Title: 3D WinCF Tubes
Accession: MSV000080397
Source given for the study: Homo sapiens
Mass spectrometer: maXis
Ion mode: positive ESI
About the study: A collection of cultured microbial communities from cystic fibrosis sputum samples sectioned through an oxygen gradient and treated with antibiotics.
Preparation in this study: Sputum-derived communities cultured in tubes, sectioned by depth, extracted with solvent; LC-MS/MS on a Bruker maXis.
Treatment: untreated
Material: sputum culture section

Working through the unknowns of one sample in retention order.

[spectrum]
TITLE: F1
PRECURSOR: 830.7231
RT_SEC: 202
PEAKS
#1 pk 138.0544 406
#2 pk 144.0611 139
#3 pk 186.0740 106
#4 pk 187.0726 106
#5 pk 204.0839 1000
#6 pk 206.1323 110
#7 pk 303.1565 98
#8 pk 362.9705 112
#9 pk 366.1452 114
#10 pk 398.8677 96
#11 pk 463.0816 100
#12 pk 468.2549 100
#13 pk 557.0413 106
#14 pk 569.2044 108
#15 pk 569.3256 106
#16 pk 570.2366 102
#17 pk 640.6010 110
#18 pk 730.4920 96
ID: Best ion formula, uncertain: C52H96NO6+. Much of the strong signal is not assigned to this ion.

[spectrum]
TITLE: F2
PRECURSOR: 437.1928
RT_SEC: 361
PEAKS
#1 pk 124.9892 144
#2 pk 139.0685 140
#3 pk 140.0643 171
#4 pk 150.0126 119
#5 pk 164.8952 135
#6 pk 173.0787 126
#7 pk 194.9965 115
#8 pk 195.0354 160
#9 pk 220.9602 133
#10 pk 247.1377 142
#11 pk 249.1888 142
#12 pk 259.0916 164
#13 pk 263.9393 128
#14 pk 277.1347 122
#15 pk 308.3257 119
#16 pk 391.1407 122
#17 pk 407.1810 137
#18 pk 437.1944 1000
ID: Best ion formula, uncertain: C24H30NaO6+. A better scan would help confirm this.

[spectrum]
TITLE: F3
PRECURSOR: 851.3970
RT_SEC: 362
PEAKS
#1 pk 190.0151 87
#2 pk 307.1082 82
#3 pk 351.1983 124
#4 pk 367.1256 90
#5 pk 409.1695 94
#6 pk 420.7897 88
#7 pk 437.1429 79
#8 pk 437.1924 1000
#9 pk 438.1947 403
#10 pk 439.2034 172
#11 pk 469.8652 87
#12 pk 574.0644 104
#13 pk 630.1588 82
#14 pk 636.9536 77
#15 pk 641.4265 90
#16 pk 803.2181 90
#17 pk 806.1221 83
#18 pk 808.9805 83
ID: Best ion formula, uncertain: C48H60NaO12+. A better scan would help confirm this.
Assigned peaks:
351.1983: C16H31O8+
641.4265: C44H58NaO2+

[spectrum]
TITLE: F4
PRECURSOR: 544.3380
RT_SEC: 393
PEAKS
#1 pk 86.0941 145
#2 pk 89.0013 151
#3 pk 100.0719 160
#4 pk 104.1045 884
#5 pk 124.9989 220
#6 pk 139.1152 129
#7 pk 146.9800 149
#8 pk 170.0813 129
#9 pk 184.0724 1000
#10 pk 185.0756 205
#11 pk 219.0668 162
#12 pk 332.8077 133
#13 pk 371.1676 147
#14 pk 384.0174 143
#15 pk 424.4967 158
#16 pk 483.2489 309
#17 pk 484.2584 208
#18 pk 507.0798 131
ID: Tentatively the lipid LPC 20:4 (C28H50NO7P, [M+H]+). Much of the strong signal is not assigned to this ion.

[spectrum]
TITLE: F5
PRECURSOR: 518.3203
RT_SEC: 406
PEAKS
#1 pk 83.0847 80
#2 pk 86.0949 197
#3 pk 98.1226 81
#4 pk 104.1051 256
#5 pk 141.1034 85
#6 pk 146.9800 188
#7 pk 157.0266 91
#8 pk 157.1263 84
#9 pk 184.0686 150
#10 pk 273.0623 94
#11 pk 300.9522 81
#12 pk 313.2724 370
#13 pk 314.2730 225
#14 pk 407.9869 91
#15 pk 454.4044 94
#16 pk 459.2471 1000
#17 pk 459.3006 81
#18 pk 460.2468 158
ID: Tentatively the lipid LPC 16:0 (C24H50NO7P, [M+Na]+).
Assigned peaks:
83.0847: C6H11+
86.0949: C5H12N+
146.9800: C2H5NaO4P+
313.2724: C19H37O3+
459.2471: C21H41NaO7P+

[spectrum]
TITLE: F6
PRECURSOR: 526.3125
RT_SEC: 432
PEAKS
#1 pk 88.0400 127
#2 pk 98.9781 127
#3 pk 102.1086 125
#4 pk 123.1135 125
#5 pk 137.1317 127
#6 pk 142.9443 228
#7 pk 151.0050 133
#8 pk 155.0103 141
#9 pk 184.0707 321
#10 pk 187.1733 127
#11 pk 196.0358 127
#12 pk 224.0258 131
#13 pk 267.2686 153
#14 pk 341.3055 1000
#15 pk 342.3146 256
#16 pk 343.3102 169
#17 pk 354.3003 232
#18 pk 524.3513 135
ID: Tentatively the lipid LPS 18:0 (C24H48NO9P, [M+H]+).
Assigned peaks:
88.0400: C3H6NO2+
137.1317: C10H17+
155.0103: C3H8O5P+
196.0358: C5H11NO5P+
267.2686: C18H35O+
341.3055: C21H41O3+
354.3003: C21H40NO3+

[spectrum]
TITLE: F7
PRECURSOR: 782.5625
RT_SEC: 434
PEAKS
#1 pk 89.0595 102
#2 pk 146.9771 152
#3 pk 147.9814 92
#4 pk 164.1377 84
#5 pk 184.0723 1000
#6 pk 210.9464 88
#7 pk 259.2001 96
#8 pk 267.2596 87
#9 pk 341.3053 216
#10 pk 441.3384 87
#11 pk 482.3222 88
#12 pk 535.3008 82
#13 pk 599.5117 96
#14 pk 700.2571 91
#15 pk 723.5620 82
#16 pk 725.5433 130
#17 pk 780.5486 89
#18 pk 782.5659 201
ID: Tentatively the lipid PC 36:4 (C44H80NO8P, [M+H]+). A better scan would help confirm this.
Assigned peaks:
341.3053: C21H41O3+
441.3384: C29H45O3+
482.3222: C23H49NO7P+
725.5433: C42H78O7P+
782.5659: precursor

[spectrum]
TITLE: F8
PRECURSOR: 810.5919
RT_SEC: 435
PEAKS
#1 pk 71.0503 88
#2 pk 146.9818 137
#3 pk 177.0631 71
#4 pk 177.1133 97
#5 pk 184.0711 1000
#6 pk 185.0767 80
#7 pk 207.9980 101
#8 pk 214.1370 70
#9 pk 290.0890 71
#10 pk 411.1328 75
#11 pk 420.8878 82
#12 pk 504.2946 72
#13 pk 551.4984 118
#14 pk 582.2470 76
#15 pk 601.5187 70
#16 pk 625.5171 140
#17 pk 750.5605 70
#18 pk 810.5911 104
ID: Best ion formula, uncertain: C44H86NNaO8P+. Another ion of the same compound would help confirm this.
Assigned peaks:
146.9818: C2H5NaO4P+
810.5911: precursor
